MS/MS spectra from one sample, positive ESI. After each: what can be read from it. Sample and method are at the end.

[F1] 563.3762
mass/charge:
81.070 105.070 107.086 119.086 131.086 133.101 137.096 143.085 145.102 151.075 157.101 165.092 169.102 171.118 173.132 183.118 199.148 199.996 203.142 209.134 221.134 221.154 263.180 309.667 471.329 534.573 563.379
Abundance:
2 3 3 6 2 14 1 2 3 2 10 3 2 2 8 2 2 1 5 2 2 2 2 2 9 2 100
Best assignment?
Tentative composition C32H52NO7+. What was isolated is the M+1 isotope of that ion. Observed at 10.0 min.

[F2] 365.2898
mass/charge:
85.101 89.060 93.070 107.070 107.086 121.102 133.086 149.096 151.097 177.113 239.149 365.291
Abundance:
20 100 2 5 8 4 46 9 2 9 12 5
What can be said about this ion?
Small ions: 149.096 C10H13O+, 133.086 C6H13O3+, 107.086 C8H11+, 89.060 C4H9O2+, 85.101 C6H13+. Commonly read as 133.086 (polyethylene glycol unit), 89.060 (polyethylene glycol unit), though other structures fit. Observed at 10.0 min.

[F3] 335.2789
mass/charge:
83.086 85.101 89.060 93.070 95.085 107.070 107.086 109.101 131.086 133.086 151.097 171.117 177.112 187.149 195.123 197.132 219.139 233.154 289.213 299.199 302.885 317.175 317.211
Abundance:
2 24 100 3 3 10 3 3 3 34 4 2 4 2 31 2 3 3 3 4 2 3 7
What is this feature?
Small ions: 133.086 C6H13O3+, 107.070 C4H11O3+, 89.060 C4H9O2+, 85.101 C6H13+. Commonly read as 133.086 (polyethylene glycol unit), 89.060 (polyethylene glycol unit), though other structures fit. Observed at 10.4 min.

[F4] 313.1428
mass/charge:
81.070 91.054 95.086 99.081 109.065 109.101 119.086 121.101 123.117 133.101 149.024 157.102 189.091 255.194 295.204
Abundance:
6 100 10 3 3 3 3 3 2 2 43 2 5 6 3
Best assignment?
Small ions: 95.086 C7H11+, 91.054 C7H7+, 81.070 C6H9+. Commonly read as 91.054 (benzyl or tropylium), though other structures fit. Observed at 10.5 min.

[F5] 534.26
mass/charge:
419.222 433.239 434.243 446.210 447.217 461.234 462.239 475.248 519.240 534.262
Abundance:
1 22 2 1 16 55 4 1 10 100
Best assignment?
Not annotated. Observed at 11.6 min.

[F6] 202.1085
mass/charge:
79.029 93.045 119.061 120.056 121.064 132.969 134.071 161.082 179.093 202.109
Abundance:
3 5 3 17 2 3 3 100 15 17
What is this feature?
Small ions: 161.082 C8H9N4+, 120.056 C6H6N3+, 93.045 C5H5N2+. Observed at 11.8 min.

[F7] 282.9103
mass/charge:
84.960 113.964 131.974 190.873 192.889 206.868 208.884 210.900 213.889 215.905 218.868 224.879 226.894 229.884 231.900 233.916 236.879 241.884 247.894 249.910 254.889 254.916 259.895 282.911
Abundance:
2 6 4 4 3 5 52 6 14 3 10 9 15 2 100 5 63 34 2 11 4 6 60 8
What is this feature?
Likely inorganic or metal-containing ion. Observed at 13.1 min.

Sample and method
Source given for the study: environmental samples
Instrument: Q Exactive
Preparation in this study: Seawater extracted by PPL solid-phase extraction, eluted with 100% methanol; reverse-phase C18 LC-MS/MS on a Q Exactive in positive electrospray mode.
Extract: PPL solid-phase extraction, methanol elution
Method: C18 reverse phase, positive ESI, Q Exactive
Material: seawater dissolved organic matter
Project: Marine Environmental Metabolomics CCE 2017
